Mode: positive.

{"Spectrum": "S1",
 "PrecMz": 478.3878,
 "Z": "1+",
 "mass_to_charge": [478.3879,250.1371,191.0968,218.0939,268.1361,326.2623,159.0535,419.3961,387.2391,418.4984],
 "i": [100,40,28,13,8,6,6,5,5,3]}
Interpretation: The ion is C29H52NO4+. This scan alone may not settle the call. Eluted at 10.9 min.

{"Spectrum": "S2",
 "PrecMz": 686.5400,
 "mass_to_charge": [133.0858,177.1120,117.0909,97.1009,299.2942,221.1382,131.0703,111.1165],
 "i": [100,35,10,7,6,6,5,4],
 "label": ["C6H13O3+","C8H17O4+","C6H13O2+","C7H13+","C19H39O2+","C10H21O5+","C6H11O3+","C8H15+"]}
Interpretation: Tentatively CCCCCCCCCCCCCCCOCCOCCOCCOCCOCCOCCOCCOCCOCCOCCO or a related isomer (C35H72O11, [M+NH4]+). Likely class: Organooxygen compounds. Eluted at 9.1 min.
Candidates for C35H72O11 [M+NH4]+, with the chance of each: CCCCCCCCCCCCCCCOCCOCCOCCOCCOCCOCCOCCOCCOCCOCCO, p=52% | other, p=48%

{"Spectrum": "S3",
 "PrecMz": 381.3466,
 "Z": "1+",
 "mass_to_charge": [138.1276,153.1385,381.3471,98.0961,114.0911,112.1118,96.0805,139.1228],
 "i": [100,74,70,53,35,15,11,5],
 "label": ["C9H16N+","C9H17N2+","C23H45N2O2+ precursor","C6H12N+","C6H12NO+","C7H14N+","C6H10N+","C8H15N2+"]}
Interpretation: Tentative composition C23H45N2O2+. Eluted at 9.3 min.

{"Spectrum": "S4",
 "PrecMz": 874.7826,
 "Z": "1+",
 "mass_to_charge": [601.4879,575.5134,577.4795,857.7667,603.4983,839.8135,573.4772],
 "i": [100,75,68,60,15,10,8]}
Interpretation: The ion is C55H104NO6+. This scan alone may not settle the call. Eluted at 27.8 min.

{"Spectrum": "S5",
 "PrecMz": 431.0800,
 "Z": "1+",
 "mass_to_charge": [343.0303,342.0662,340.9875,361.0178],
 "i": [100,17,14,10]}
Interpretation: Candidate ion formulas, none certain: C16H16N4NaO9+ (81% of fragment height); C22H15N4O4S+ (76% of fragment height). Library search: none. Eluted at 21.8 min.

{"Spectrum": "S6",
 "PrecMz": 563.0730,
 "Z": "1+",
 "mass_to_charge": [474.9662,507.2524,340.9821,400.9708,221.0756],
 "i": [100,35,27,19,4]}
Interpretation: Reads as siloxane background ion. This scan alone may not settle the call. Eluted at 14.3 min.

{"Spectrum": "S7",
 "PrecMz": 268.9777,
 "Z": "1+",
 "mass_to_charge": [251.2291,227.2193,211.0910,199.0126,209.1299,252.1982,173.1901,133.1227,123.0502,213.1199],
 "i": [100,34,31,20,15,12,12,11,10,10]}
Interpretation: No formula scored well. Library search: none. Eluted at 10.4 min.

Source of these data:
Source: Homo sapiens
Instrument: LTQ Velos ETD
Clinical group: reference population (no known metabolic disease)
Method: lipidomics LC-MS/MS positive mode
Material: cerebrospinal fluid
Study: Undiagnosed Disease Network Study Results, CSF lipidomics and metabolomics
